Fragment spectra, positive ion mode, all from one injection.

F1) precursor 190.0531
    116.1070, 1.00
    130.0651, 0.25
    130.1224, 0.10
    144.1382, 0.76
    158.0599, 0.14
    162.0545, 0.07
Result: No annotation. Eluted at 0.7 min.

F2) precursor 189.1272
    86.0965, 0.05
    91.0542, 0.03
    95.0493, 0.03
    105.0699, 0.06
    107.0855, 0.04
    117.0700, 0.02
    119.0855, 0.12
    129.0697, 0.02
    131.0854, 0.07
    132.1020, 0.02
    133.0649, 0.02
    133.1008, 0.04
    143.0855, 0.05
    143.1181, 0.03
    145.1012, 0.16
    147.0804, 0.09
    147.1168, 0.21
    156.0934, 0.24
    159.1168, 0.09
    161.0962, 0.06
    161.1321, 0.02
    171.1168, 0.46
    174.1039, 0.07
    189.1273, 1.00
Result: Mass differences fit H2O to 171.1168, CH2O to 159.1168, C2H2O to 147.1168, C3H6 to 147.0804. Fragments with one fitting formula: 171.1168 C13H15+, 161.1321 C12H17+, 159.1168 C12H15+, 147.1168 C11H15+, 145.1012 C11H13+, 143.0855 C11H11+, 133.1008 C10H13+, 131.0854 C10H11+, 119.0855 C9H11+, 117.0700 C9H9+, 107.0855 C8H11+, 105.0699 C8H9+, 95.0493 C6H7O+, 91.0542 C7H7+. Eluted at 2.3 min.

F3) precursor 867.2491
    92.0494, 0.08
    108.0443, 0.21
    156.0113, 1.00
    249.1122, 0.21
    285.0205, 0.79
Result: Fragments with one fitting formula: 108.0443 C6H6NO+, 92.0494 C6H6N+. Eluted at 2.7 min.

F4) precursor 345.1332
    81.0700, 0.33 C6H9+
    83.0492, 0.16 C5H7O+
    93.0698, 0.46 C7H9+
    95.0854, 0.52 C7H11+
    99.0439, 0.29 C5H7O2+
    105.0334, 1.00 C7H5O+
    105.0699, 0.29 C8H9+
    107.0854, 0.60 C8H11+
    109.0649, 0.21 C7H9O+
    109.1012, 0.39 C8H13+
    119.0855, 0.44 C9H11+
    121.1012, 0.52
    123.1168, 0.16 C9H15+
    131.0854, 0.17 C10H11+
    133.1011, 0.47 C10H13+
    135.1168, 0.47 C10H15+
    145.1012, 0.33 C11H13+
    147.1166, 0.45 C11H15+
    149.1329, 0.22 C11H17+
    157.1010, 0.16 C12H13+
    159.1167, 0.41 C12H15+
    161.1324, 0.34 C12H17+
    163.1117, 0.16 C11H15O+
    171.1167, 0.19 C13H15+
    173.1322, 0.23 C13H17+
    175.1479, 0.18
    185.1321, 0.16 C14H17+
    187.1480, 0.22
    191.0703, 0.18 C11H11O3+
    201.1639, 0.32
    217.1954, 0.46
    223.0964, 0.62 C12H15O4+
    241.1951, 0.14
    313.1069, 0.36 C18H17O5+
    327.2685, 0.26
    345.1333, 0.20 C19H21O6+ precursor
Result: Ion C19H21O6+, likely [M+H]+ of C19H20O6; structure open. Eluted at 4.5 min.

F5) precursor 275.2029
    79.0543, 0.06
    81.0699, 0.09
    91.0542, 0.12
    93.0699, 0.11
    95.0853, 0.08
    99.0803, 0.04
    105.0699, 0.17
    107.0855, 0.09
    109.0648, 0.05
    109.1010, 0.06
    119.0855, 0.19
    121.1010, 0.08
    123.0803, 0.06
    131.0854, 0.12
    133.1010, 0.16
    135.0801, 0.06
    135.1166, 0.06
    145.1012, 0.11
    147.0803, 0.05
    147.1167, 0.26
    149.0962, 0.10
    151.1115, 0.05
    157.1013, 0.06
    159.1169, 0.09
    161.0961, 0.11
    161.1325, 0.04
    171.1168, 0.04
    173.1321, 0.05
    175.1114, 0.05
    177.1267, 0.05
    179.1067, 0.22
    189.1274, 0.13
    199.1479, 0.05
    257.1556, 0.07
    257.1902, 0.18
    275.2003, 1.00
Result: Fragments with one fitting formula: 99.0803 C6H11O+. Eluted at 4.5 min.

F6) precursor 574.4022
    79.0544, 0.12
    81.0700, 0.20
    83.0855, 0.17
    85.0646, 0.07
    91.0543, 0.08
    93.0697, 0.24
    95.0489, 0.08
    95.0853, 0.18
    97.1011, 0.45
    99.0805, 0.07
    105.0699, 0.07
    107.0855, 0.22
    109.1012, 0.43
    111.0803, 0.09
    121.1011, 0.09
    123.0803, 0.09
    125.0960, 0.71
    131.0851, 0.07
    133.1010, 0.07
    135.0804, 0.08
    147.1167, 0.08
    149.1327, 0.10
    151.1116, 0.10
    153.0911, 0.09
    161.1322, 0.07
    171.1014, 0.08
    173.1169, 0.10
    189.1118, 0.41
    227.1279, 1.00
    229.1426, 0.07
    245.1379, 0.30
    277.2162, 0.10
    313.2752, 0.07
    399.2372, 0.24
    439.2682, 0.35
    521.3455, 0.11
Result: Fragments with one fitting formula: 173.1169 C9H17O3+, 171.1014 C9H15O3+, 161.1322 C12H17+, 153.0911 C9H13O2+, 151.1116 C10H15O+, 149.1327 C11H17+, 147.1167 C11H15+, 133.1010 C10H13+, 131.0851 C10H11+, 123.0803 C8H11O+, 111.0803 C7H11O+, 109.1012 C8H13+, 107.0855 C8H11+, 105.0699 C8H9+, 99.0805 C6H11O+, 97.1011 C7H13+, 95.0853 C7H11+, 95.0489 C6H7O+, 93.0697 C7H9+, 91.0543 C7H7+, 85.0646 C5H9O+, 83.0855 C6H11+, 81.0700 C6H9+, 79.0544 C6H7+. Eluted at 5.8 min.

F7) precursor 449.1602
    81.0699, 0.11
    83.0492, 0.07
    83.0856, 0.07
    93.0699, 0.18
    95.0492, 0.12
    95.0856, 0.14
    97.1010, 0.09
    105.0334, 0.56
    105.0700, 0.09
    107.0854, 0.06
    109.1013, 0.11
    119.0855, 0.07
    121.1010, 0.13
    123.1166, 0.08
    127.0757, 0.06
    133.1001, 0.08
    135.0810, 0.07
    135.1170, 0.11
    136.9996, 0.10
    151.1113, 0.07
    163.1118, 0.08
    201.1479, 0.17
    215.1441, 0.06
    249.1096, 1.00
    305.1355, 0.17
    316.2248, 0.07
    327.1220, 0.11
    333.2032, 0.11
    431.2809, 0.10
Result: Candidate ion formulas, none certain: C21H30NaO7S+, score 0.23. Fragments with one fitting formula: 163.1118 C11H15O+, 151.1113 C10H15O+, 135.1170 C10H15+, 127.0757 C7H11O2+, 123.1166 C9H15+, 119.0855 C9H11+, 109.1013 C8H13+, 107.0854 C8H11+, 105.0700 C8H9+, 97.1010 C7H13+, 95.0856 C7H11+, 95.0492 C6H7O+, 93.0699 C7H9+, 83.0856 C6H11+, 83.0492 C5H7O+, 81.0699 C6H9+. Eluted at 5.9 min.

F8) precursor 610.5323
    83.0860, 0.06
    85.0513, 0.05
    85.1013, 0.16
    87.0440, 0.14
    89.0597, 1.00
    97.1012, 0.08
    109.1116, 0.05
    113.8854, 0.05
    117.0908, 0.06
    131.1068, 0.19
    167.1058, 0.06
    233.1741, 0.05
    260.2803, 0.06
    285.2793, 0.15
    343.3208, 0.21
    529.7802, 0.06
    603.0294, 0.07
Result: Candidate ion formulas, none certain: C37H73NO3P+, score 0.23. Fragments with one fitting formula: 131.1068 C7H15O2+, 117.0908 C6H13O2+, 97.1012 C7H13+, 89.0597 C4H9O2+, 87.0440 C4H7O2+, 85.1013 C6H13+, 83.0860 C6H11+. Eluted at 8.4 min.

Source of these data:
Source given for the study: Homo sapiens
MS platform: Q Exactive
Preparation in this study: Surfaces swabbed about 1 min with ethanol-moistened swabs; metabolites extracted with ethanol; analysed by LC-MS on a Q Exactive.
Extract: ethanol
Material: surface swab
Setting: house
Title: Homechem LCMS data
